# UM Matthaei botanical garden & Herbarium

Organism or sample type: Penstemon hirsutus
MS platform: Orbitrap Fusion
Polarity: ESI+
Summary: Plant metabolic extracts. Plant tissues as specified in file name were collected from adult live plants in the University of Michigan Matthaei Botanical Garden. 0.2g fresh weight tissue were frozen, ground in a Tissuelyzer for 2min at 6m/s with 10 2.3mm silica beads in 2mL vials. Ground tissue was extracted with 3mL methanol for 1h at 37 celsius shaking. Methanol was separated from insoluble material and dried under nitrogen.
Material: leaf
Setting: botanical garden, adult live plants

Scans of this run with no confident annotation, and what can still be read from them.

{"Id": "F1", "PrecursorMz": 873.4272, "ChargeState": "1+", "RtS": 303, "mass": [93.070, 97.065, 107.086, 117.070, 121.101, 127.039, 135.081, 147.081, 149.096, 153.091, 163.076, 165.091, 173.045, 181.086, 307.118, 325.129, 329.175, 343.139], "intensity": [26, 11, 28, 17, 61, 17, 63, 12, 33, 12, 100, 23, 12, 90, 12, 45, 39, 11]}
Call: Fragments with one fitting formula: 127.039 C6H7O3+, 117.070 C9H9+, 107.086 C8H11+, 97.065 C6H9O+, 93.070 C7H9+.

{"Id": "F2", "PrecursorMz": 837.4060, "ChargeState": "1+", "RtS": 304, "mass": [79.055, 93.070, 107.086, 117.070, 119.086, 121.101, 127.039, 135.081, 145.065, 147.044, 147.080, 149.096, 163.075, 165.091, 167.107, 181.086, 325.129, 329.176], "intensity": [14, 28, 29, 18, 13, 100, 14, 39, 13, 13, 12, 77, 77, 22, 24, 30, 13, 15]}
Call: Fragments with one fitting formula: 127.039 C6H7O3+, 119.086 C9H11+, 117.070 C9H9+, 107.086 C8H11+, 93.070 C7H9+, 79.055 C6H7+.

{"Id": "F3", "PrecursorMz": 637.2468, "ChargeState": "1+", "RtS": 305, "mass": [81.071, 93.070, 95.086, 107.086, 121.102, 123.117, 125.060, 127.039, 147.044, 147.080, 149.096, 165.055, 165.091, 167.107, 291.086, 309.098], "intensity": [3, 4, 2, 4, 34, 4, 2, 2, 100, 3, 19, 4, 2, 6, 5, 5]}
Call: Ion formula probably C31H41O14+. (p = 0.57).
Peak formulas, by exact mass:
  93.070 = C7H9+
  107.086 = C8H11+
  147.044 = C9H7O2+
  165.055 = C9H9O3+
  291.086 = C15H15O6+
  309.098 = C15H17O7+

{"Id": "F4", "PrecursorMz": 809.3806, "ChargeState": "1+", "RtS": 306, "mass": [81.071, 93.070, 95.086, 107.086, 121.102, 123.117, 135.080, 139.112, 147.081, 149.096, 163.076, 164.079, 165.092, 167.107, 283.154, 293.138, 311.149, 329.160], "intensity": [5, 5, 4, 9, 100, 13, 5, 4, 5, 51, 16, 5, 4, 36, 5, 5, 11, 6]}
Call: Fragments with one fitting formula: 123.117 C9H15+, 107.086 C8H11+, 81.071 C6H9+.

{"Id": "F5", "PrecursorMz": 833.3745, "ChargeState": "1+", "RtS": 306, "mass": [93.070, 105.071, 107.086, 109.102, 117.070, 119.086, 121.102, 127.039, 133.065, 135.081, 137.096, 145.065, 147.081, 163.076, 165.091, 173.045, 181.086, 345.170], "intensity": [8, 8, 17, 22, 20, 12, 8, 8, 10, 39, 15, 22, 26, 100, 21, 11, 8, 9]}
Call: Ion formula probably C46H57O14+. (p = 0.56).
Peak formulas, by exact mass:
  93.070 = C7H9+
  105.071 = C8H9+
  107.086 = C8H11+
  109.102 = C8H13+
  117.070 = C9H9+
  119.086 = C9H11+
  127.039 = C6H7O3+
  133.065 = C9H9O+
  137.096 = C9H13O+
  145.065 = C10H9O+
  173.045 = C7H9O5+
  181.086 = C10H13O3+
  345.170 = C20H25O5+

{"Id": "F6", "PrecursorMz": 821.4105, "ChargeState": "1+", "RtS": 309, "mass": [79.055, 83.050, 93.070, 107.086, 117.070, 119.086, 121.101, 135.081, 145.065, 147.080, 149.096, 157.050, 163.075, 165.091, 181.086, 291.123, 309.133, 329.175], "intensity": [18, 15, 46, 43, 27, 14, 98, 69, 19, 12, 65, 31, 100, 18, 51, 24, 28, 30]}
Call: Fragments with one fitting formula: 119.086 C9H11+, 117.070 C9H9+, 107.086 C8H11+, 93.070 C7H9+, 83.050 C5H7O+, 79.055 C6H7+.

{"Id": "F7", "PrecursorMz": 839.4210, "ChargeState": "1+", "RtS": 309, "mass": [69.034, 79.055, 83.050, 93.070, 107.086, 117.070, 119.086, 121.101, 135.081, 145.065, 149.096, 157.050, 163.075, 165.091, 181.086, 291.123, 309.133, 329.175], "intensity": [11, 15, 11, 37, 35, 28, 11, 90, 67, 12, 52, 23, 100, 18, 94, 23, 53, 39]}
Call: Fragments with one fitting formula: 119.086 C9H11+, 117.070 C9H9+, 107.086 C8H11+, 93.070 C7H9+, 83.050 C5H7O+, 79.055 C6H7+, 69.034 C4H5O+.

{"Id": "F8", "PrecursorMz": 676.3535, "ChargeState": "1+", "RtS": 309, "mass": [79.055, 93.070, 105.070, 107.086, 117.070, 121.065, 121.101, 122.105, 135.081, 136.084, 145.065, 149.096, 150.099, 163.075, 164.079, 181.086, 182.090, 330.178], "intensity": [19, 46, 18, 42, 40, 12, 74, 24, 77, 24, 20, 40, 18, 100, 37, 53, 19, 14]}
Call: Ion formula probably C32H54NO14+. (p = 0.57).
Peak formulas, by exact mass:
  79.055 = C6H7+
  93.070 = C7H9+
  105.070 = C8H9+
  107.086 = C8H11+
  117.070 = C9H9+
  121.065 = C8H9O+
  145.065 = C10H9O+
  181.086 = C10H13O3+
  330.178 = C12H28NO9+
